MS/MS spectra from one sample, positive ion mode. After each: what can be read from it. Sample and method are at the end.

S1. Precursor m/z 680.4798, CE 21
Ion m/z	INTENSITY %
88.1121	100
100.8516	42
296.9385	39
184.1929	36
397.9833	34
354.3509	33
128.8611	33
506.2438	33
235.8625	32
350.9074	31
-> Ion formula probably C42H67NO4P+. This ion alone may not settle the call. Much of the strong signal is not assigned to this ion. Eluted at 13.2 min.

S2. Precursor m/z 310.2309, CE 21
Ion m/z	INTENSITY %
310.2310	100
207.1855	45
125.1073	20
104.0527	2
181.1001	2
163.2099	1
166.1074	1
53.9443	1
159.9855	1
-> Fragment formulas: 207.1855 C13H23N2+, 125.1073 C7H13N2+, 104.0527 C4H10NS+. [M+H]+ of C17H31N3S; best candidate, uncertain: N,N'-dicyclohexylthiomorpholine-4-carboximidamide, C1CCC(N=C(NC2CCCCC2)N2CCSCC2)CC1. Eluted at 13.2 min.
Structure candidates for C17H31N3S [M+H]+, most likely first: N,N'-dicyclohexylthiomorpholine-4-carboximidamide, C1CCC(N=C(NC2CCCCC2)N2CCSCC2)CC1, p=0.57; not listed, p=0.43

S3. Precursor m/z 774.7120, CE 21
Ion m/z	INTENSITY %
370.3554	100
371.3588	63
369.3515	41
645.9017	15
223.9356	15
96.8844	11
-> Ion formula probably C53H92NO2+. Much of the strong signal is not assigned to this ion. Eluted at 13.2 min.

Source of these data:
Species: Homo sapiens; human cytomegalovirus
Instrument: Thermo Orbitrap Exploris 240
Preparation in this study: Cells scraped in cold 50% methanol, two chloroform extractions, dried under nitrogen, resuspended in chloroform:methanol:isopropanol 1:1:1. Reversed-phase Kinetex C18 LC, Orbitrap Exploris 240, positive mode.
Method: positive mode, reversed phase C18
Strain: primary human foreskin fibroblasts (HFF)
Treatment: HCMV infection with vehicle (water)
Material: cultured primary fibroblast cells
Time: 72 hours post infection
Dataset: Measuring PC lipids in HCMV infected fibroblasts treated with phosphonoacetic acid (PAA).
